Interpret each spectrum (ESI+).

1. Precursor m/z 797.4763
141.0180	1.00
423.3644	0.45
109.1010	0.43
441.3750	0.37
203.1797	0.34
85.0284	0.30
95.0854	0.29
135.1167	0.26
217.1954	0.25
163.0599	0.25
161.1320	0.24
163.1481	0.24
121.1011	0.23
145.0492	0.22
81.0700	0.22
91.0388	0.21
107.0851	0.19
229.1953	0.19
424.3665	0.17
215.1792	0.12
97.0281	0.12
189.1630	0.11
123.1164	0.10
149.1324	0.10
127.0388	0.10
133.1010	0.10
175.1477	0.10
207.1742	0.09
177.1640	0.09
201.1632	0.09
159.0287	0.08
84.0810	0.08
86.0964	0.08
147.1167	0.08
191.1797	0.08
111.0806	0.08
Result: Low-mass fragments fit 163.1481 C12H19+, 161.1320 C12H17+, 149.1324 C11H17+, 147.1167 C11H15+, 135.1167 C10H15+, 133.1010 C10H13+, 123.1164 C9H15+, 121.1011 C9H13+, 109.1010 C8H13+, 107.0851 C8H11+, 95.0854 C7H11+, 91.0388 C3H7O3+, 86.0964 C5H12N+, 85.0284 C4H5O2+, 84.0810 C5H10N+, 81.0700 C6H9+. RT = 4.4 min

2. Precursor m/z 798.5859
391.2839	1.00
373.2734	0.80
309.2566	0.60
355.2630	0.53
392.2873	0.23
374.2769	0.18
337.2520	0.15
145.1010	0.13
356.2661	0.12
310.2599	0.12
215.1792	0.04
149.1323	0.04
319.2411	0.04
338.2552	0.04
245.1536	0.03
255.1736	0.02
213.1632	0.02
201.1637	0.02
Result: Likely 12-Ketolithocholic acid, CC(CCC(=O)O)C1CCC2C3CCC4CC(O)CCC4(C)C3CC(=O)C12C or a close isomer (C24H38O4, [2M+NH4]+). Another ion of the same compound would help confirm this. Estimated probability 0.78. RT = 4.7 min.
Peak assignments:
145.1010 = C11H13+
149.1323 = C11H17+
215.1792 = C16H23+
309.2566 = C23H33+
337.2520 = C24H33O+
355.2630 = C24H35O2+
373.2734 = C24H37O3+
391.2839 = C24H39O4+

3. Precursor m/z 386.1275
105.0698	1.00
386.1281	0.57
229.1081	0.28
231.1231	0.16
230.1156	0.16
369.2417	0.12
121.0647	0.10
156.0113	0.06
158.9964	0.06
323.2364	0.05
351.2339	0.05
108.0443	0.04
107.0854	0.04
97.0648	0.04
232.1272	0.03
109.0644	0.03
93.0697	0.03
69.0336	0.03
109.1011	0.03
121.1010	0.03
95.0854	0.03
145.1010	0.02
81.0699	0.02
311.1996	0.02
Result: C18H20N5O3S+; most likely C18H19N5O3S as [M+H]+. No structure assigned. Estimated probability 0.89. RT = 4.5 min.
Peak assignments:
105.0698 = C8H9+
107.0854 = C8H11+
108.0443 = C6H6NO+
121.0647 = C8H9O+
156.0113 = C6H6NO2S+
229.1081 = C12H13N4O+
231.1231 = C12H15N4O+
386.1281 = C18H20N5O3S+ precursor

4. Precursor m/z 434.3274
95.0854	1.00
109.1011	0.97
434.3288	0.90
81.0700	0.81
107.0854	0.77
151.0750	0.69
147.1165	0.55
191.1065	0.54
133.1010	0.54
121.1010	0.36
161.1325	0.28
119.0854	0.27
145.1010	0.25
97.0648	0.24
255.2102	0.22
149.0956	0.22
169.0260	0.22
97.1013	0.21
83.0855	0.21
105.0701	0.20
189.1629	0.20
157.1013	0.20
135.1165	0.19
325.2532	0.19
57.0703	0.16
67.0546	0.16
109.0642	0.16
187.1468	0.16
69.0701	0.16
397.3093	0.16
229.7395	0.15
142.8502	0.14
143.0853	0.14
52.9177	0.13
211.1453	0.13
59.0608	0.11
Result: Tentative composition C26H44NO4+. Estimated probability 0.80. RT = 4.8 min.
Peak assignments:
57.0703 = C4H9+
67.0546 = C5H7+
69.0701 = C5H9+
81.0700 = C6H9+
83.0855 = C6H11+
95.0854 = C7H11+
97.0648 = C6H9O+
97.1013 = C7H13+
105.0701 = C8H9+
107.0854 = C8H11+
109.0642 = C7H9O+
109.1011 = C8H13+
119.0854 = C9H11+
121.1010 = C9H13+
133.1010 = C10H13+
135.1165 = C10H15+
143.0853 = C11H11+
145.1010 = C11H13+
147.1165 = C11H15+
149.0956 = C10H13O+
151.0750 = C9H11O2+
157.1013 = C12H13+
161.1325 = C12H17+
187.1468 = C14H19+
189.1629 = C14H21+
191.1065 = C12H15O2+
255.2102 = C19H27+
325.2532 = C23H33O+
434.3288 = C26H44NO4+ precursor

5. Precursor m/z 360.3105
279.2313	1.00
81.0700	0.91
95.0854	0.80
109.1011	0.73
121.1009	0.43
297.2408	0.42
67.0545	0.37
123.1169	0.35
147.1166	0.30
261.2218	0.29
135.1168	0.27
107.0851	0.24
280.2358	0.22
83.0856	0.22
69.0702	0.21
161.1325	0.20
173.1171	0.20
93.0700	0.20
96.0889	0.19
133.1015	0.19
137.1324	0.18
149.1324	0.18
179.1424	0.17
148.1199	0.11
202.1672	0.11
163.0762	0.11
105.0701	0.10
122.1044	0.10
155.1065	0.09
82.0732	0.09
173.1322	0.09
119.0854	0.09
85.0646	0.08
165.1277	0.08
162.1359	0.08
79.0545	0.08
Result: C20H42NO4+; most likely C20H38O4 as [M+NH4]+. No structure assigned. Estimated probability 0.87. RT = 4.6 min.
Peak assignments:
67.0545 = C5H7+
69.0702 = C5H9+
79.0545 = C6H7+
81.0700 = C6H9+
83.0856 = C6H11+
85.0646 = C5H9O+
93.0700 = C7H9+
95.0854 = C7H11+
105.0701 = C8H9+
107.0851 = C8H11+
109.1011 = C8H13+
119.0854 = C9H11+
121.1009 = C9H13+
123.1169 = C9H15+
133.1015 = C10H13+
135.1168 = C10H15+
137.1324 = C10H17+
147.1166 = C11H15+
149.1324 = C11H17+
155.1065 = C9H15O2+
161.1325 = C12H17+
165.1277 = C11H17O+
173.1171 = C9H17O3+
173.1322 = C13H17+
179.1424 = C12H19O+
261.2218 = C18H29O+ (C2H13NO3 lost)
279.2313 = C18H31O2+ (C2H11NO2 lost)
297.2408 = C18H33O3+ (C2H9NO lost)

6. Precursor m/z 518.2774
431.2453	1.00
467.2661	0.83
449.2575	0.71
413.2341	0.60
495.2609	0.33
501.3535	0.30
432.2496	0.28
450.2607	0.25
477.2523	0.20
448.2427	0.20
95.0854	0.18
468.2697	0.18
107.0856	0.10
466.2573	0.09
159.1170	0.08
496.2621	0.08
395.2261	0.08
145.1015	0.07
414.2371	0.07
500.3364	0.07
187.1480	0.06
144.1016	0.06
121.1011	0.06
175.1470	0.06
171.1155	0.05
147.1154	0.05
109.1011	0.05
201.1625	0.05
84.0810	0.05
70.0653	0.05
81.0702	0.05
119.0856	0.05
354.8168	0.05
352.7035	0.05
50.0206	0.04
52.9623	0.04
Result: Low-mass fragments fit 159.1170 C12H15+, 145.1015 C11H13+, 121.1011 C9H13+, 109.1011 C8H13+, 107.0856 C8H11+, 95.0854 C7H11+, 84.0810 C5H10N+, 70.0653 C4H8N+. Ranked ion formulas (unconfirmed): C25H44NO8S+ (78% of fragment height). RT = 4.5 min

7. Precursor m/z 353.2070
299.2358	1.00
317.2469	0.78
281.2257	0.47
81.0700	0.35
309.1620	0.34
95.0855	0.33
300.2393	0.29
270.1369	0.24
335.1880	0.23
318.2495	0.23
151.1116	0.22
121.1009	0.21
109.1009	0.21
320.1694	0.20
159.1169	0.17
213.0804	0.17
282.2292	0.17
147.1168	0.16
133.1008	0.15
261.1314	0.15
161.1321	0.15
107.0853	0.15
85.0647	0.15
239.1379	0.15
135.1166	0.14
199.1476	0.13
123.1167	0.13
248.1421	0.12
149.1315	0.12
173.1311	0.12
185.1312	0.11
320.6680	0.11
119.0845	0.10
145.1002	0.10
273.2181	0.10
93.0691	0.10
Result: Low-mass fragments fit 161.1321 C12H17+, 159.1169 C12H15+, 147.1168 C11H15+, 135.1166 C10H15+, 133.1008 C10H13+, 123.1167 C9H15+, 121.1009 C9H13+, 109.1009 C8H13+, 107.0853 C8H11+, 95.0855 C7H11+, 81.0700 C6H9+. RT = 4.7 min

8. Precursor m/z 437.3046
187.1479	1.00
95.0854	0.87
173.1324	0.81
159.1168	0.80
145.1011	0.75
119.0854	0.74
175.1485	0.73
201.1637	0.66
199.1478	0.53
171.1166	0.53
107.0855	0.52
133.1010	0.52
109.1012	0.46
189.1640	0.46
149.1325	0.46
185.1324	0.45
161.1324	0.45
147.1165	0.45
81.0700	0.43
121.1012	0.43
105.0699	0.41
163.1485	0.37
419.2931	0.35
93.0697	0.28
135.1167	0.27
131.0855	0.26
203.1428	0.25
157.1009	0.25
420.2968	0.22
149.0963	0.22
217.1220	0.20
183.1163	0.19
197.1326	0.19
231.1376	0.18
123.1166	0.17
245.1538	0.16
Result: Tentative composition C27H42NaO3+. Another ion of the same compound would help confirm this. Estimated probability 0.84. RT = 4.7 min.
Peak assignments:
81.0700 = C6H9+
93.0697 = C7H9+
95.0854 = C7H11+
105.0699 = C8H9+
107.0855 = C8H11+
109.1012 = C8H13+
119.0854 = C9H11+
121.1012 = C9H13+
123.1166 = C9H15+
131.0855 = C10H11+
133.1010 = C10H13+
135.1167 = C10H15+
145.1011 = C11H13+
147.1165 = C11H15+
149.0963 = C10H13O+
149.1325 = C11H17+
157.1009 = C12H13+
159.1168 = C12H15+
161.1324 = C12H17+
163.1485 = C12H19+
171.1166 = C13H15+
173.1324 = C13H17+
175.1485 = C13H19+
183.1163 = C14H15+
185.1324 = C14H17+
187.1479 = C14H19+
189.1640 = C14H21+
197.1326 = C15H17+
199.1478 = C15H19+
201.1637 = C15H21+
203.1428 = C14H19O+
217.1220 = C14H17O2+
231.1376 = C15H19O2+
245.1538 = C16H21O2+
419.2931 = C27H40NaO2+ (H2O lost)
420.2968 = C27H41NaO2+•

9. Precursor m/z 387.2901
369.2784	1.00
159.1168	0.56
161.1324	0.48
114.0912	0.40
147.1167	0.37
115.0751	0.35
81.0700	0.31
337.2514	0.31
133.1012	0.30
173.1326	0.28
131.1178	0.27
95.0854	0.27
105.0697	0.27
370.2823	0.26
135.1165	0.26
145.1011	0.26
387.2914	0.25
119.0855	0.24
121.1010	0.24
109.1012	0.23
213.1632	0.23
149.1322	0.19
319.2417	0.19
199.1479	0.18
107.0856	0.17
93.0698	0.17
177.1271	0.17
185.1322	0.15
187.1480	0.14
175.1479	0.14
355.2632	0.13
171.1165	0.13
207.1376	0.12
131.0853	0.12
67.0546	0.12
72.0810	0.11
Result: Composition C25H39O3+; not identified further. This scan alone may not settle the call. Estimated probability 0.92. RT = 4.6 min.
Peak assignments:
67.0546 = C5H7+
81.0700 = C6H9+
93.0698 = C7H9+
95.0854 = C7H11+
105.0697 = C8H9+
107.0856 = C8H11+
109.1012 = C8H13+
115.0751 = C6H11O2+
119.0855 = C9H11+
121.1010 = C9H13+
131.0853 = C10H11+
133.1012 = C10H13+
135.1165 = C10H15+
145.1011 = C11H13+
147.1167 = C11H15+
149.1322 = C11H17+
159.1168 = C12H15+
161.1324 = C12H17+
171.1165 = C13H15+
173.1326 = C13H17+
175.1479 = C13H19+
177.1271 = C12H17O+
185.1322 = C14H17+
187.1480 = C14H19+
199.1479 = C15H19+
207.1376 = C13H19O2+
213.1632 = C16H21+
319.2417 = C24H31+ (CH8O3 lost)
337.2514 = C24H33O+ (CH6O2 lost)
355.2632 = C24H35O2+ (CH4O lost)
369.2784 = C25H37O2+ (H2O lost)
387.2914 = C25H39O3+ precursor

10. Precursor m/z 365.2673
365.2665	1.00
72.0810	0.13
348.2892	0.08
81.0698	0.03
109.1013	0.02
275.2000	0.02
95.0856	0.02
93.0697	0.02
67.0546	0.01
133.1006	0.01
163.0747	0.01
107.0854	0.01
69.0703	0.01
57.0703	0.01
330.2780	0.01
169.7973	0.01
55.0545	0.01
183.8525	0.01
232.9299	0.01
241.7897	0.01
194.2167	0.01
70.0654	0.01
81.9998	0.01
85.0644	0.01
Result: Tentative composition C22H37O4+. This scan alone may not settle the call. RT = 4.6 min

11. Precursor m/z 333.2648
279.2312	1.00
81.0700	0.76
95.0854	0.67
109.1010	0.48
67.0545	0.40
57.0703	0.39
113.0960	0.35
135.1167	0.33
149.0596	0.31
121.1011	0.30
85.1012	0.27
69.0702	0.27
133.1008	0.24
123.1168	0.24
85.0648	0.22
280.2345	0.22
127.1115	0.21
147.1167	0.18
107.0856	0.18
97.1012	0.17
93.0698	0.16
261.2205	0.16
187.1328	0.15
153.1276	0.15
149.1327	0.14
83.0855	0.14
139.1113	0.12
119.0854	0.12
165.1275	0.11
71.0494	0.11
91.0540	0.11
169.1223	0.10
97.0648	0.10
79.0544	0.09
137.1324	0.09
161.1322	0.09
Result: C18H37O5+; most likely C18H36O5 as [M+H]+. No structure assigned. Likely class: Fatty Acyls. Estimated probability 0.97. RT = 4.5 min.
Candidates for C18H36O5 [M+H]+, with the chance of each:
9,11,12-trihydroxyoctadecanoic acid, CCCCCCC(O)C(O)CC(O)CCCCCCCC(=O)O, p=9%
10,11,12-trihydroxyoctadecanoic acid, CCCCCCC(O)C(O)C(O)CCCCCCCCC(=O)O, p=6%
9,10,12-trihydroxyoctadecanoic acid, CCCCCCC(O)CC(O)C(O)CCCCCCCC(=O)O, p=5%
none of these, p=80%
Peak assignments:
57.0703 = C4H9+
67.0545 = C5H7+
69.0702 = C5H9+
71.0494 = C4H7O+
79.0544 = C6H7+
81.0700 = C6H9+
83.0855 = C6H11+
85.0648 = C5H9O+
85.1012 = C6H13+
91.0540 = C7H7+
93.0698 = C7H9+
95.0854 = C7H11+
97.0648 = C6H9O+
97.1012 = C7H13+
107.0856 = C8H11+
109.1010 = C8H13+
113.0960 = C7H13O+
119.0854 = C9H11+
121.1011 = C9H13+
123.1168 = C9H15+
127.1115 = C8H15O+
133.1008 = C10H13+
135.1167 = C10H15+
137.1324 = C10H17+
139.1113 = C9H15O+
147.1167 = C11H15+
149.1327 = C11H17+
153.1276 = C10H17O+
161.1322 = C12H17+
165.1275 = C11H17O+
169.1223 = C10H17O2+
187.1328 = C10H19O3+
261.2205 = C18H29O+ (H8O4 lost)
279.2312 = C18H31O2+ (3 H2O lost)

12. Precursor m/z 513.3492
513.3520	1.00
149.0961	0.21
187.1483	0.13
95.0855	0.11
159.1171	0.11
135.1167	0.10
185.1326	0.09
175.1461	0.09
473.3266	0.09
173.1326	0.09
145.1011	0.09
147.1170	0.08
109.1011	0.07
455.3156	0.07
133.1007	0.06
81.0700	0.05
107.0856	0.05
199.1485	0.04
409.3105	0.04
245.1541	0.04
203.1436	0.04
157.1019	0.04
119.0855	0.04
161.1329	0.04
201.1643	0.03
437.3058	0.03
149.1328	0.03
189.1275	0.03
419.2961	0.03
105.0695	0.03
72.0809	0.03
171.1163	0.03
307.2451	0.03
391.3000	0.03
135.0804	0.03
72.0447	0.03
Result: Low-mass fragments fit 173.1326 C13H17+, 161.1329 C12H17+, 159.1171 C12H15+, 157.1019 C12H13+, 149.1328 C11H17+, 147.1170 C11H15+, 145.1011 C11H13+, 135.1167 C10H15+, 133.1007 C10H13+, 119.0855 C9H11+, 109.1011 C8H13+, 107.0856 C8H11+, 105.0695 C8H9+, 95.0855 C7H11+, 81.0700 C6H9+, 72.0809 C4H10N+, 72.0447 C3H6NO+. RT = 4.5 min

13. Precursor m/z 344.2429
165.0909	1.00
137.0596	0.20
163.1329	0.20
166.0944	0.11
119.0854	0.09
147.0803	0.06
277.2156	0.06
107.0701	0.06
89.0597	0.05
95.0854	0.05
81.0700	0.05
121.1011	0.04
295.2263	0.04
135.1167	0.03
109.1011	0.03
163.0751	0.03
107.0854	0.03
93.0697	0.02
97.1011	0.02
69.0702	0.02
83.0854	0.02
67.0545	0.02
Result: C18H34NO5+; most likely C18H30O5 as [M+NH4]+. No structure assigned. Estimated probability 0.90. RT = 4.7 min.
Peak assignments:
81.0700 = C6H9+
95.0854 = C7H11+
107.0701 = C4H11O3+
119.0854 = C9H11+
121.1011 = C9H13+
137.0596 = C8H9O2+
147.0803 = C10H11O+
163.1329 = C8H19O3+
165.0909 = C10H13O2+

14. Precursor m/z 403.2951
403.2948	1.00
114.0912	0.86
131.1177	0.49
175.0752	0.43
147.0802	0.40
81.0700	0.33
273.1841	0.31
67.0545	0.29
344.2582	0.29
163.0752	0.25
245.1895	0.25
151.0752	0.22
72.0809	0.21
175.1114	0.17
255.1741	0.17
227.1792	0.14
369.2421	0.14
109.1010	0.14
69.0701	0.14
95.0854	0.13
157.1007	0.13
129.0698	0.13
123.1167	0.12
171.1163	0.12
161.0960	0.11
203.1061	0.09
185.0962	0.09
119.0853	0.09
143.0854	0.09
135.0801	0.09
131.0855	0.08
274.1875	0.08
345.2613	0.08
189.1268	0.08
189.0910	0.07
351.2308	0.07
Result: Tentative composition C24H39N2O3+. Estimated probability 0.52. RT = 4.8 min.
Peak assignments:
67.0545 = C5H7+
69.0701 = C5H9+
72.0809 = C4H10N+
81.0700 = C6H9+
95.0854 = C7H11+
109.1010 = C8H13+
114.0912 = C6H12NO+
119.0853 = C9H11+
123.1167 = C9H15+
129.0698 = C10H9+
131.0855 = C10H11+
131.1177 = C6H15N2O+
135.0801 = C9H11O+
143.0854 = C11H11+
147.0802 = C10H11O+
151.0752 = C9H11O2+
157.1007 = C12H13+
161.0960 = C11H13O+
163.0752 = C10H11O2+
171.1163 = C13H15+
175.0752 = C11H11O2+
175.1114 = C12H15O+
185.0962 = C13H13O+
189.0910 = C12H13O2+
189.1268 = C13H17O+
203.1061 = C13H15O2+
227.1792 = C17H23+
245.1895 = C17H25O+
255.1741 = C18H23O+
273.1841 = C18H25O2+
344.2582 = C22H34NO2+ (C2H5NO lost)
403.2948 = C24H39N2O3+ precursor

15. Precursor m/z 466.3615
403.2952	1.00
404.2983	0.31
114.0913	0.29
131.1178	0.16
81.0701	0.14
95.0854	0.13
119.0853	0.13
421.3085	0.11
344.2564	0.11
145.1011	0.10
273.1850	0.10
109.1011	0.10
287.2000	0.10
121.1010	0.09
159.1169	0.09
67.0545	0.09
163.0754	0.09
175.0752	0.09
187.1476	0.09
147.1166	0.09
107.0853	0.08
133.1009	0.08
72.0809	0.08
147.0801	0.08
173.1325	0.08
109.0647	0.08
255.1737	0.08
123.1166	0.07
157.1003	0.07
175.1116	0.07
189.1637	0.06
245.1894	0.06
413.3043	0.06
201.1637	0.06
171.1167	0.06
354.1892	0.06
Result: Low-mass fragments fit 173.1325 C13H17+, 171.1167 C13H15+, 159.1169 C12H15+, 147.1166 C11H15+, 145.1011 C11H13+, 133.1009 C10H13+, 123.1166 C9H15+, 121.1010 C9H13+, 119.0853 C9H11+, 109.1011 C8H13+, 107.0853 C8H11+, 95.0854 C7H11+, 81.0701 C6H9+, 72.0809 C4H10N+, 67.0545 C5H7+. RT = 4.6 min

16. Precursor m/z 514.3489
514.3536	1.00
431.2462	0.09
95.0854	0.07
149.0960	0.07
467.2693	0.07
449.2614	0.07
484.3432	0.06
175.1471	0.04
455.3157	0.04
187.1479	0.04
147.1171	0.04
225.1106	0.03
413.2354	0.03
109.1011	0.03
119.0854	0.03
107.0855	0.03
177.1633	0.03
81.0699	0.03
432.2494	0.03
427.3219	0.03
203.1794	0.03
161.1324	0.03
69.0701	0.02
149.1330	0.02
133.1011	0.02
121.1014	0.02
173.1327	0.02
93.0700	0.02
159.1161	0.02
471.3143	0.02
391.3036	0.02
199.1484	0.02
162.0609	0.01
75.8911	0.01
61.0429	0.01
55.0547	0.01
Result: Tentative composition C31H48NO5+. This scan alone may not settle the call. Estimated probability 0.69. RT = 4.5 min.
Peak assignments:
55.0547 = C4H7+
69.0701 = C5H9+
81.0699 = C6H9+
93.0700 = C7H9+
95.0854 = C7H11+
107.0855 = C8H11+
109.1011 = C8H13+
119.0854 = C9H11+
121.1014 = C9H13+
133.1011 = C10H13+
147.1171 = C11H15+
149.0960 = C10H13O+
149.1330 = C11H17+
159.1161 = C12H15+
161.1324 = C12H17+
173.1327 = C13H17+
175.1471 = C13H19+
177.1633 = C13H21+
187.1479 = C14H19+
199.1484 = C15H19+
203.1794 = C15H23+
225.1106 = C12H17O4+
413.2354 = C25H33O5+
427.3219 = C28H43O3+ (C3H5NO2 lost)
455.3157 = C29H43O4+ (C2H5NO lost)
484.3432 = C30H46NO4+ (CH2O lost)
514.3536 = C31H48NO5+ precursor

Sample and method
Sample origin: Mus musculus
Instrument: Q Exactive
Study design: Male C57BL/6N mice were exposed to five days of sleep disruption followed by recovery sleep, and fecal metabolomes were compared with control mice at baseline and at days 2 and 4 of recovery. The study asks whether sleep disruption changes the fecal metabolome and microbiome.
Strain: C57BL/6N
Method: C18 UHPLC, Q Exactive, positive mode
Material: feces
Data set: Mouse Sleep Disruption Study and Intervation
Keywords: Sleep Disruption
